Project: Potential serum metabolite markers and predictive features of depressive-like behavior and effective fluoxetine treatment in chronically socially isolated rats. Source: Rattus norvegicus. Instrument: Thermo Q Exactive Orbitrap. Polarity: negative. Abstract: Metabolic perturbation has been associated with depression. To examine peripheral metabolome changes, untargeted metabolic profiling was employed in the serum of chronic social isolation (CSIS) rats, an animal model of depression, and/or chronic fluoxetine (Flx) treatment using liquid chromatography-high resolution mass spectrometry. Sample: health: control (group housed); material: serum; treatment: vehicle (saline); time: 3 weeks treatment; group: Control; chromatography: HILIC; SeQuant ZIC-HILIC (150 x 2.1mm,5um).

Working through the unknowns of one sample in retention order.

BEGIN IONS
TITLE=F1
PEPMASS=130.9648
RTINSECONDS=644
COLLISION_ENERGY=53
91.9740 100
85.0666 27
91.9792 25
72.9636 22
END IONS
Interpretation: Reads as inorganic or metal-containing ion. The spectrum may be mixed.

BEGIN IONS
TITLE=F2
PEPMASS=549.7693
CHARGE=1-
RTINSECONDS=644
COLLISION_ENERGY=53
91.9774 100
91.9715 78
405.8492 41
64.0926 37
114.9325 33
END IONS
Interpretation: Reads as inorganic or metal-containing ion.

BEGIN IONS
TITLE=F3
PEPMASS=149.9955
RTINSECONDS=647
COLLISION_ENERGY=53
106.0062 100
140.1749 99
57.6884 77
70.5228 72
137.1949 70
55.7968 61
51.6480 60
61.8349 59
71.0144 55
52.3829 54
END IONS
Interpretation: Reads as inorganic or metal-containing ion. A better scan would help confirm this.

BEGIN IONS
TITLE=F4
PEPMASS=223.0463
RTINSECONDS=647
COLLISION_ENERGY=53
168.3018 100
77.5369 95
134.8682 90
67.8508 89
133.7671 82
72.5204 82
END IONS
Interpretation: Best ion formula, uncertain: C8H7N4O4-. This ion alone may not settle the call. Much of the strong signal is not assigned to this ion.

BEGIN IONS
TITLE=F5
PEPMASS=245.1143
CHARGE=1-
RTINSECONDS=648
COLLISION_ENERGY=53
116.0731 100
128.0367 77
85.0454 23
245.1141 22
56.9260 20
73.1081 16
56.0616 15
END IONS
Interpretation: Composition C10H17N2O5-; not identified further. Likely class: Carboxylic acids and derivatives. A better scan would help confirm this.
Assigned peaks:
  116.0731 C5H10NO2-
  128.0367 C5H6NO3-
  245.1141 precursor

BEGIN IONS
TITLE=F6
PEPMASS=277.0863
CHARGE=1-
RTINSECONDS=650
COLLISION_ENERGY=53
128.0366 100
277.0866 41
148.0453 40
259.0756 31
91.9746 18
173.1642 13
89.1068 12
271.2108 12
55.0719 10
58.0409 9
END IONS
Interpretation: Composition C10H17N2O5S-; not identified further. Likely class: Carboxylic acids and derivatives. A better scan would help confirm this.
Assigned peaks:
  128.0366 C5H6NO3-
  277.0866 precursor

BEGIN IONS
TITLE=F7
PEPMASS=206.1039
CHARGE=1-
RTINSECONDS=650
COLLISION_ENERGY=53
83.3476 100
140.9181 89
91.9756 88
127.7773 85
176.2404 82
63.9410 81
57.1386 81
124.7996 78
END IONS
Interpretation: Best ion formula, uncertain: C8H16NO5-. A better scan would help confirm this. Much of the strong signal is not assigned to this ion.

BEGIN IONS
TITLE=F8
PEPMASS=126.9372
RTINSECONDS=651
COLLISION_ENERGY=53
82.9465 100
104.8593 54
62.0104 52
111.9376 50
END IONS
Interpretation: Reads as inorganic or metal-containing ion.
